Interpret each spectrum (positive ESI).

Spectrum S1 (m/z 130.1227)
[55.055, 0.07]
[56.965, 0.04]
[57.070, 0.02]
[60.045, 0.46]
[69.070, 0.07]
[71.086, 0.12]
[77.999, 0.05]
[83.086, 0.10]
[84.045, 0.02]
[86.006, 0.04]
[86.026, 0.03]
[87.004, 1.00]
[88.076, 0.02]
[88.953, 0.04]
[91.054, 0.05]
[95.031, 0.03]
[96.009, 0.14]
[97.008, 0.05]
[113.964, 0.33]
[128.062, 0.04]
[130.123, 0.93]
Best ion formula, uncertain: C7H16NO+. Retention time: 141 s.

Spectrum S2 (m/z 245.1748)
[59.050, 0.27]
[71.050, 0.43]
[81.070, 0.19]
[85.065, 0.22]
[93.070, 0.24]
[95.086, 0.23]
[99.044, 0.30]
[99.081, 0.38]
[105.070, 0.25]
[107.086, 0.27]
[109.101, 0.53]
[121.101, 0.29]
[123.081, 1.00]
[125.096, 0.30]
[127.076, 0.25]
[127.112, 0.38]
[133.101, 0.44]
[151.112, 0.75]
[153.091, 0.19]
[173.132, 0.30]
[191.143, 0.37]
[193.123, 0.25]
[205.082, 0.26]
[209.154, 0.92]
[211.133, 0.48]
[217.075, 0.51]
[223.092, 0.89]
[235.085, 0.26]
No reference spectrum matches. No confident formula. Mass differences fit 2 H2O to 209.154, 3 H2O to 191.143. By mass alone: 109.101 C8H13+, 99.044 C5H7O2+, 95.086 C7H11+, 85.065 C5H9O+, 81.070 C6H9+, 71.050 C4H7O+, 59.050 C3H7O+. Retention time: 141 s.

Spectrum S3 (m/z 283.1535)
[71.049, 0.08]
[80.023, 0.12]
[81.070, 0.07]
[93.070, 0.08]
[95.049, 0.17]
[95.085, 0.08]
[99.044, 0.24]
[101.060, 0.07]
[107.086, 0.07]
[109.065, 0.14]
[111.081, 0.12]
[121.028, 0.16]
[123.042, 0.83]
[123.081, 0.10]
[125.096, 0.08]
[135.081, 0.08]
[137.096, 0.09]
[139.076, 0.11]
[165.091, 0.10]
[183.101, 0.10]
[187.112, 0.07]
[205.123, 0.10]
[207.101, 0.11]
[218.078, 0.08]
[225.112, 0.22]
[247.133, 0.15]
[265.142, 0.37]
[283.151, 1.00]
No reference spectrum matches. No confident formula. Mass differences fit 2 H2O to 247.133, C6H10O4 to 137.096. By mass alone: 137.096 C9H13O+, 107.086 C8H11+, 101.060 C5H9O2+, 95.085 C7H11+, 93.070 C7H9+, 81.070 C6H9+, 80.023 C3H2N3+, 71.049 C4H7O+. Retention time: 141 s.

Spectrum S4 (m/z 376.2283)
[56.050, 0.10] = C3H6N+
[69.070, 0.04]
[70.066, 0.03]
[86.097, 0.84] = C5H12N+
[95.049, 0.03]
[99.044, 0.06] = C5H7O2+
[104.053, 0.53] = C4H10NS+
[109.065, 0.03]
[123.080, 0.03]
[124.112, 0.11] = C8H14N+
[132.102, 0.05] = C6H14NO2+
[135.081, 0.03]
[137.060, 0.10] = C8H9O2+
[163.076, 0.04] = C10H11O2+
[167.071, 0.05] = C9H11O3+
[169.134, 1.00] = C9H17N2O+
[172.116, 0.07] = C9H18NS+
[177.091, 0.08] = C11H13O2+ loss of C6H21N3O2S
[181.050, 0.04] = C9H9O4+ loss of C8H25N3S
[188.119, 0.06] = C11H14N3+ loss of C6H20O4S
[193.086, 0.06] = C11H13O3+ loss of C6H21N3OS
[205.121, 0.04]
[206.129, 0.04] = C11H16N3O+ loss of C6H18O3S
[215.140, 0.04]
[217.137, 0.91] = C10H21N2OS+ loss of C7H13NO3
[218.140, 0.03]
[245.132, 0.25] = C11H21N2O2S+ loss of C6H13NO2
[263.143, 0.22] = C11H23N2O3S+ loss of C6H11NO
[M+H]+ of C17H33N3O4S; a weak lead is Met-Leu-Leu, CSCCC(N)C(=O)NC(CC(C)C)C(=O)NC(CC(C)C)C(=O)O or something close to it. Retention time: 152 s.

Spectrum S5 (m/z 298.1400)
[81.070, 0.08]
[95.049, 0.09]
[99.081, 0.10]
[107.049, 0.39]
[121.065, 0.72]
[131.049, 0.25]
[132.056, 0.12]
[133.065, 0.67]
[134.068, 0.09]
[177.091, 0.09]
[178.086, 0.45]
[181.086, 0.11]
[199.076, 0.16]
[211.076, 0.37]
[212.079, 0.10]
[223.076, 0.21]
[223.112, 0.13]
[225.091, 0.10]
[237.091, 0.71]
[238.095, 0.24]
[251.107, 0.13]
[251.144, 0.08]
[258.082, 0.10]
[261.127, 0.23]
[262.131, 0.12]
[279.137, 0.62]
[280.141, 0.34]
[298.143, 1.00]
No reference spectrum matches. No confident formula. By mass alone: 81.070 C6H9+. Retention time: 147 s.

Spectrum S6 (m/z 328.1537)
[71.050, 0.02]
[91.054, 0.03]
[93.070, 0.08] = C7H9+
[95.049, 0.03]
[99.044, 0.04] = C5H7O2+
[103.054, 0.02]
[105.070, 0.02]
[107.049, 0.12] = C7H7O+
[107.086, 0.02]
[109.065, 0.03]
[121.065, 0.78] = C8H9O+
[122.068, 0.02]
[123.081, 0.02]
[125.096, 0.03]
[127.075, 0.02]
[131.049, 0.02]
[155.107, 0.02]
[167.071, 0.03]
[174.091, 0.05] = C11H12NO+ loss of C8H10O3
[176.071, 0.02]
[191.070, 0.14] = C11H11O3+ loss of C8H11NO
[205.122, 0.02]
[208.097, 0.33] = C11H14NO3+ loss of C8H8O
[241.086, 0.02]
[273.112, 0.08] = C16H17O4+ loss of C3H5N
[296.185, 0.02]
[311.090, 0.02]
[328.154, 1.00] = precursor
[M+H]+ of C19H21NO4; best candidate, uncertain: COc1cc(C=CC=NCCc2ccc(O)cc2)cc(OC)c1O. Retention time: 145 s.
Candidates for C19H21NO4 [M+H]+, with the chance of each: COc1cc(C=CC=NCCc2ccc(O)cc2)cc(OC)c1O, p=53% | something else, p=47%

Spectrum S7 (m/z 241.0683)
[71.049, 0.24] = C4H7O+ loss of C5H7NaO5
[81.070, 0.16] = C6H9+ loss of C3H5NaO6
[93.070, 0.16] = C7H9+ loss of C2H5NaO6
[95.049, 0.20] = C6H7O+ loss of C3H7NaO5
[95.086, 0.23] = C7H11+ loss of C2H3NaO6
[97.065, 0.15] = C6H9O+ loss of C3H5NaO5
[97.076, 0.50]
[99.044, 0.84] = C5H7O2+ loss of C4H7NaO4
[107.086, 0.29]
[109.065, 0.19] = C7H9O+ loss of C2H5NaO5
[119.085, 0.15]
[121.101, 0.25]
[123.081, 0.33] = C8H11O+ loss of CH3NaO5
[125.096, 0.27]
[137.096, 0.21]
[140.047, 0.21] = C7H8O3+•
[144.081, 0.53]
[145.102, 0.16]
[155.070, 0.17] = C8H11O3+ loss of CH3NaO3
[159.065, 0.29] = C7H11O4+ loss of C2H3NaO2
[163.112, 0.26]
[165.091, 0.21]
[177.128, 0.18]
[181.048, 1.00] = C7H10NaO4+ loss of C2H4O2
[183.102, 0.33]
[205.123, 0.35]
[223.133, 0.37]
[241.069, 0.74] = precursor
Best ion formula, uncertain: C9H14NaO6+. Retention time: 153 s.
Candidates for C9H14O6 [M+Na]+, with the chance of each: 3-acetyloxy-2-(acetyloxymethyl)-2-methylpropanoic acid, CC(=O)OCC(C)(COC(C)=O)C(=O)O, p=8% | triacetin, CC(=O)OCC(COC(C)=O)OC(C)=O, p=5% | something else, p=87%

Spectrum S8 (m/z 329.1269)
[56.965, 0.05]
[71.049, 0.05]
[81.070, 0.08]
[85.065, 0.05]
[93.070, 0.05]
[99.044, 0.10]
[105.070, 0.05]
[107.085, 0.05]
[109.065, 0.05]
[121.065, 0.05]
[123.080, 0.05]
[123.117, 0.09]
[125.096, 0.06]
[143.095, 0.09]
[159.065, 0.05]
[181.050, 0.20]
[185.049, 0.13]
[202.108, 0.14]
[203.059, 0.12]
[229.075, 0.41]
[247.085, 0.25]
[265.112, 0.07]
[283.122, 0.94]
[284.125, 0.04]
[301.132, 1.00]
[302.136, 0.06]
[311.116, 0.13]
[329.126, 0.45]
Likely metal adduct ion. This scan alone may not settle the call. Retention time: 153 s.

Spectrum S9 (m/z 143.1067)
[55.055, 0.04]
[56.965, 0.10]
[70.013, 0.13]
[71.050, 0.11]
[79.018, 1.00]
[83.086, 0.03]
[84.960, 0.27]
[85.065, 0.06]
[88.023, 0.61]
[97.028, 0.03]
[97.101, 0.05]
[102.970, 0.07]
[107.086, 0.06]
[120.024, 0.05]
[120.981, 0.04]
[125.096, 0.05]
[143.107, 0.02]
C8H15O2+; most likely C8H14O2 as [M+H]+. No structure assigned. Some main peaks are unassigned, so the spectrum may be mixed. Retention time: 147 s.

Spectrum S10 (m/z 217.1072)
[55.055, 0.08] = C4H7+ loss of C6H10O5
[67.055, 0.02]
[83.049, 0.16] = C5H7O+ loss of C5H10O4
[83.086, 0.04]
[85.065, 0.03]
[87.044, 0.02]
[89.023, 0.03]
[89.060, 0.16] = C4H9O2+ loss of C6H8O3
[97.101, 0.03]
[101.060, 0.14] = C5H9O2+ loss of C5H8O3
[111.044, 0.63] = C6H7O2+ loss of C4H10O3
[125.096, 0.03]
[127.075, 0.05] = C7H11O2+ loss of C3H6O3
[129.055, 0.23] = C6H9O3+ loss of C4H8O2
[155.070, 1.00] = C8H11O3+ loss of C2H6O2
[156.074, 0.02]
[173.081, 0.96] = C8H13O4+ loss of C2H4O
[174.085, 0.03]
[175.028, 0.02]
[199.097, 0.11] = C10H15O4+ loss of H2O
[217.107, 0.72] = precursor
[M+H]+ of C10H16O5; best candidate, uncertain: Lactone G (AA-DEG), O=C1CCCCC(=O)OCCOCCO1. Retention time: 141 s.
Candidates for C10H16O5 [M+H]+, with the chance of each: Lactone G (AA-DEG), O=C1CCCCC(=O)OCCOCCO1, p=62% | something else, p=38%

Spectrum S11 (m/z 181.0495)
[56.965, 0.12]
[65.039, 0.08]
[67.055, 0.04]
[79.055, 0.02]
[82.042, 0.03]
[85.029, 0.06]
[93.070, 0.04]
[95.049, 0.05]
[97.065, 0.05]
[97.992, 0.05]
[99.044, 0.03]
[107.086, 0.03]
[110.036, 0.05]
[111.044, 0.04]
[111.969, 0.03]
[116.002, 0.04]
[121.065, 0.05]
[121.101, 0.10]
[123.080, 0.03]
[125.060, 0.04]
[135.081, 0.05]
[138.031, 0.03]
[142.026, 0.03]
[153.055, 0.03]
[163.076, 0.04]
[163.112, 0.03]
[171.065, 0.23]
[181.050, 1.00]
[M+H-H2O]+ of C9H10O5; best candidate, uncertain: Syringic acid, COc1cc(C(=O)O)cc(OC)c1O. Retention time: 147 s.

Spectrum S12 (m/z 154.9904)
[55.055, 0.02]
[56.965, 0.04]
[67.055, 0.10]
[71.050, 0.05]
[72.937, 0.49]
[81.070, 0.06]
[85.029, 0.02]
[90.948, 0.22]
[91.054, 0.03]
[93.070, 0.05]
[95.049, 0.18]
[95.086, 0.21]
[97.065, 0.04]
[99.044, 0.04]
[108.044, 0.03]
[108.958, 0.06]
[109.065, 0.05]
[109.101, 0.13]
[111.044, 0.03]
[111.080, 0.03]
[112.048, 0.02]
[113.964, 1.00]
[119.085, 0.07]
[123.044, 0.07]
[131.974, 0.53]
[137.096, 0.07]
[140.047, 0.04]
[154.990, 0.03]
Likely inorganic or metal-containing ion. Retention time: 146 s.

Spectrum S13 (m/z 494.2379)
[85.029, 0.03]
[99.081, 0.04]
[133.065, 0.07] = C9H9O+
[199.075, 0.04]
[211.076, 0.13] = C14H11O2+
[219.081, 0.03]
[221.097, 0.03]
[223.076, 0.11] = C15H11O2+
[223.112, 0.07] = C16H15O+
[225.092, 0.04]
[233.097, 0.02]
[237.091, 0.34] = C16H13O2+
[238.096, 0.03]
[239.106, 0.02]
[251.107, 0.08] = C17H15O2+
[251.143, 0.06] = C18H19O+
[253.122, 0.02]
[261.127, 0.24] = C19H17O+
[277.124, 0.02]
[279.138, 1.00]
[280.142, 0.07]
[297.148, 0.61] = C19H21O3+ loss of C6H15NO6
[298.151, 0.05]
[447.346, 0.02]
The ion is C25H36NO9+. Retention time: 148 s.

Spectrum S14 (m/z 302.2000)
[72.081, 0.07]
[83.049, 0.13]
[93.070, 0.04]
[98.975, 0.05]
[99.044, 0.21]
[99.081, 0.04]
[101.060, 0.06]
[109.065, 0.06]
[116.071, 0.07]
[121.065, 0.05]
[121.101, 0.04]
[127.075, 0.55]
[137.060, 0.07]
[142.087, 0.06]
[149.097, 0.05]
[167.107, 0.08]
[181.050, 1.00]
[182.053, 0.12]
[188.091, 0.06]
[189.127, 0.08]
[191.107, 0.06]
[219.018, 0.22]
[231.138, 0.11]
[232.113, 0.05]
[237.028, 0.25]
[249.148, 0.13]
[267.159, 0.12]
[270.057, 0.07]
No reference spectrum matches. No confident formula. By mass alone: 83.049 C5H7O+, 72.081 C4H10N+. Retention time: 148 s.

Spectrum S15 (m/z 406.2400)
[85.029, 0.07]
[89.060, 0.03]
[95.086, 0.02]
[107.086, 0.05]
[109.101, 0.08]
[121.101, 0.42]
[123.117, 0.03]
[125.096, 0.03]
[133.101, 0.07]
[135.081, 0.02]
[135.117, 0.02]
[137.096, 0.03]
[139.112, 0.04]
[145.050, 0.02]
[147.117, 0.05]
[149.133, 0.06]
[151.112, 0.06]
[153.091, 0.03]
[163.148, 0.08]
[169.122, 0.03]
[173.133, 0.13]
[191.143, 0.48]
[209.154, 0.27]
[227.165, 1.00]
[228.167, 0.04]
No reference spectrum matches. Ranked ion formulas (unconfirmed): C23H36NO3S+ 0.40; C26H32NO3+ 0.11. By mass alone: 173.133 C13H17+, 163.148 C12H19+, 149.133 C11H17+, 147.117 C11H15+, 133.101 C10H13+, 109.101 C8H13+, 107.086 C8H11+, 85.029 C4H5O2+. Retention time: 144 s.

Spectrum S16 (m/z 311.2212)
[69.034, 0.20] = C4H5O+
[71.050, 0.25] = C4H7O+
[81.070, 0.16] = C6H9+
[93.070, 0.18] = C7H9+
[95.086, 0.19] = C7H11+
[99.044, 0.41] = C5H7O2+
[99.081, 0.18] = C6H11O+
[105.070, 0.22] = C8H9+
[107.086, 0.31] = C8H11+
[109.065, 0.21] = C7H9O+
[109.101, 0.16] = C8H13+
[119.086, 0.19] = C9H11+ loss of C9H20O4
[123.080, 0.30] = C8H11O+ loss of C10H20O3
[125.096, 1.00] = C8H13O+ loss of C10H18O3
[127.075, 0.20] = C7H11O2+ loss of C11H20O2
[127.112, 0.19] = C8H15O+ loss of C10H16O3
[133.101, 0.19] = C10H13+ loss of C8H18O4
[147.117, 0.17] = C11H15+ loss of C7H16O4
[149.096, 0.17] = C10H13O+ loss of C8H18O3
[155.107, 0.18] = C9H15O2+ loss of C9H16O2
[165.128, 0.19] = C11H17O+ loss of C7H14O3
[171.117, 0.18] = C13H15+ loss of C5H16O4
[181.050, 0.34]
[189.127, 0.23]
[193.159, 0.17] = C13H21O+ loss of C5H10O3
[211.076, 0.19]
[237.091, 0.37]
[275.201, 0.17] = C18H27O2+ loss of 2 H2O
Tentatively the lipid FA 18:3;O2 (C18H30O4, [M+H]+). Retention time: 150 s.

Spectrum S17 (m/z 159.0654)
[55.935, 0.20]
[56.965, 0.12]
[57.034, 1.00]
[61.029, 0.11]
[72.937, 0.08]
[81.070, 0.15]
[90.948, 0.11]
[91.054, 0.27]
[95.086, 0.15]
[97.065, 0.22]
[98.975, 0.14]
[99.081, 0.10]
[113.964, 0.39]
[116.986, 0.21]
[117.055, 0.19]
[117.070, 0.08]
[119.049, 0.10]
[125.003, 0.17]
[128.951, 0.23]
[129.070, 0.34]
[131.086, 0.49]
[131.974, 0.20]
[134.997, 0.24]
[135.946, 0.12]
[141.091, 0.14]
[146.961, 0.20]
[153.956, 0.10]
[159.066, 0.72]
C7H11O4+; most likely C7H10O4 as [M+H]+. No structure assigned. Some main peaks are unassigned, so the spectrum may be mixed. Retention time: 153 s.

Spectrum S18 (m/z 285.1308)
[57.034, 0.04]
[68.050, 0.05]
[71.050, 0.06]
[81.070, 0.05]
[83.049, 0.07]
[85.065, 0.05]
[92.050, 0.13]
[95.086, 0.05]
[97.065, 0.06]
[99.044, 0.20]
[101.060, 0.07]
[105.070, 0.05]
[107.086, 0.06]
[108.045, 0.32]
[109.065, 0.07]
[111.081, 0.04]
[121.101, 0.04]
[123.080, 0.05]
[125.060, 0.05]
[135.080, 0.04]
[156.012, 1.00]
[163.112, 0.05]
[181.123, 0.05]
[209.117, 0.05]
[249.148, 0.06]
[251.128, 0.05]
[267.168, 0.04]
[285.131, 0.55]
Best ion formula, uncertain: C12H22NaO6+. Another ion of the same compound would help confirm this. Some main peaks are unassigned, so the spectrum may be mixed. Retention time: 153 s.

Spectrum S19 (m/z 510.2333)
[85.029, 0.06] = C4H5O2+
[151.039, 0.04]
[199.076, 0.07] = C13H11O2+
[211.076, 0.38] = C14H11O2+
[223.075, 0.04] = C15H11O2+
[225.091, 0.06] = C15H13O2+
[231.118, 0.03]
[235.076, 0.17] = C16H11O2+
[236.083, 0.03]
[237.091, 0.33] = C16H13O2+
[238.094, 0.02]
[241.086, 0.02]
[248.083, 0.03]
[249.091, 0.15] = C17H13O2+
[249.127, 0.06] = C18H17O+
[251.105, 0.06]
[253.086, 0.46] = C16H13O3+
[253.122, 0.13] = C17H17O2+
[254.090, 0.03]
[259.112, 0.16] = C19H15O+
[262.099, 0.04]
[267.134, 0.06]
[271.096, 0.03]
[277.122, 0.84] = C19H17O2+
[278.126, 0.05]
[295.132, 1.00]
[296.137, 0.07]
[313.143, 0.36] = C19H21O4+ loss of C6H15NO6
C25H36NO10+; most likely C25H32O10 as [M+NH4]+. No structure assigned. Retention time: 145 s.

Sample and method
Sample origin: Homo sapiens
MS platform: Q Exactive
Study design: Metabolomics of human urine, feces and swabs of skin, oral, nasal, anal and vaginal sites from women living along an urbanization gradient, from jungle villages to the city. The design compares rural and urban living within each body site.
Method: C18 positive ESI, Q Exactive
Extract: ethanol-water (9:1)
Material: vagina
Clinical group: healthy
Project: Amerindians UrbanizationGradient
Repository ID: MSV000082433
